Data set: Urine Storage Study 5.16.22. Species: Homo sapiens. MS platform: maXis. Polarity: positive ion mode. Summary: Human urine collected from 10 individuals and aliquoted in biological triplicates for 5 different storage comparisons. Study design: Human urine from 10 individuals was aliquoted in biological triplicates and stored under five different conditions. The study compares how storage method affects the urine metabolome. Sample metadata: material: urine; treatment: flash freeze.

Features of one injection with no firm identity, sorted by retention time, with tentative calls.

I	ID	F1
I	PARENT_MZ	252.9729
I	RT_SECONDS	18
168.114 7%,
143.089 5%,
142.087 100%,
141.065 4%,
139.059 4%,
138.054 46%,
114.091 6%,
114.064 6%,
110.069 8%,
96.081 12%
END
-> Formula: undetermined. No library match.

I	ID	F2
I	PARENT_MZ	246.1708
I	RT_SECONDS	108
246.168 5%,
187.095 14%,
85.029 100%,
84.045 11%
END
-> Best ion formula, uncertain: C12H24NO4+.
Assigned peaks: 84.045: C4H6NO+; 85.029: C4H5O2+; 246.168: C12H24NO4+ (precursor)

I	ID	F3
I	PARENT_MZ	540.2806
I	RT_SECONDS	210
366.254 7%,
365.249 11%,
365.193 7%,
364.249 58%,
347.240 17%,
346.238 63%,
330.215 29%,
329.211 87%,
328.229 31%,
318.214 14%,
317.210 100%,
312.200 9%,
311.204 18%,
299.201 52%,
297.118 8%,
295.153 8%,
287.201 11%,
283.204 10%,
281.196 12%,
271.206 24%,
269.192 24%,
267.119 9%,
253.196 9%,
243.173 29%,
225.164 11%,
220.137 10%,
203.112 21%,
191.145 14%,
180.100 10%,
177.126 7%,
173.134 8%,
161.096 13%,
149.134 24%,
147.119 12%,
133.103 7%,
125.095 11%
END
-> Best ion formula, uncertain: C27H42NO10+.
Assigned peaks: 125.095: C8H13O+; 149.134: C11H17+; 161.096: C11H13O+; 173.134: C13H17+; 225.164: C17H21+; 253.196: C19H25+; 271.206: C19H27O+; 281.196: C13H29O6+; 287.201: C19H27O2+; 297.118: C11H21O9+; 299.201: C20H27O2+; 328.229: C21H30NO2+; 329.211: C21H29O3+; 346.238: C21H32NO3+; 364.249: C21H34NO4+

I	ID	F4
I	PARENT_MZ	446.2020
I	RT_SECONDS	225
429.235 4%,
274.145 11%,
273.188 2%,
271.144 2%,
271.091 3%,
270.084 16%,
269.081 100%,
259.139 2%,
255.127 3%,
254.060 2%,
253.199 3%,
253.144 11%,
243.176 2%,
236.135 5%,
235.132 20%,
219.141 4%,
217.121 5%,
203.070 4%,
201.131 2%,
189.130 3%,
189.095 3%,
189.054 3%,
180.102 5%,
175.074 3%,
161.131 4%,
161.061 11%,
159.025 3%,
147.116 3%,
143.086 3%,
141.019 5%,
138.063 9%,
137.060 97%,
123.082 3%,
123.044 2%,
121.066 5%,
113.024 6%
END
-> Best ion formula, uncertain: C20H32NO10+. The call may need more than this one scan.

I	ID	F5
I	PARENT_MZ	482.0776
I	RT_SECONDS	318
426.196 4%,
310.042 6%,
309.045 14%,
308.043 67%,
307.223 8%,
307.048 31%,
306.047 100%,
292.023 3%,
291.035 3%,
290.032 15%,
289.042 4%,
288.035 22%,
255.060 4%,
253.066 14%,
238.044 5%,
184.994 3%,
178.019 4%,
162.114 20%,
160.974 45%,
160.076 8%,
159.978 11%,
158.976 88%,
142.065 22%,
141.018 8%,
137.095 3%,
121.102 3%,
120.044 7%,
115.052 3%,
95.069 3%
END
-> Losses from the precursor: C6H8O6 to 306.047. Small ions: 142.065 C10H8N+, 141.018 C6H5O4+. Formula: undetermined. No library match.

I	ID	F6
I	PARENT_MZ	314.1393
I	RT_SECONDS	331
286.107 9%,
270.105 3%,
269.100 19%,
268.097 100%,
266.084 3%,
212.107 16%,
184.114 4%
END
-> [M+H]+ of C18H19NO4, probably Coumarin 314, CCOC(=O)c1cc2cc3c4c(c2oc1=O)CCCN4CCC3. Likely class: Coumarins and derivatives.
Assigned peaks: 212.107: C14H14NO+; 268.097: C16H14NO3+; 286.107: C16H16NO4+
Chance of each structure for C18H19NO4 [M+H]+: Coumarin 314, CCOC(=O)c1cc2cc3c4c(c2oc1=O)CCCN4CCC3 (0.89); other (0.11)

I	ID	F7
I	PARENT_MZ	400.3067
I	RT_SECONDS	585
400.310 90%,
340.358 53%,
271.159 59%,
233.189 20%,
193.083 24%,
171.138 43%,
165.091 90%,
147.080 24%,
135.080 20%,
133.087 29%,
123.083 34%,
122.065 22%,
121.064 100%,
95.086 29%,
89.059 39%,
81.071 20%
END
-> Tentatively Triton X-45(n=4), CC(C)(C)CC(C)(C)c1ccc(OCCOCCOCCOCCO)cc1 (C22H38O5, [M+NH4]+). This scan alone may not settle the call.
Assigned peaks: 81.071: C6H9+; 95.086: C7H11+; 121.064: C8H9O+; 135.080: C9H11O+; 147.080: C10H11O+; 165.091: C10H13O2+; 171.138: C10H19O2+; 400.310: C22H42NO5+ (precursor)
Chance of each structure for C22H38O5 [M+NH4]+: Triton X-45(n=4), CC(C)(C)CC(C)(C)c1ccc(OCCOCCOCCOCCO)cc1 (0.62); other (0.38)
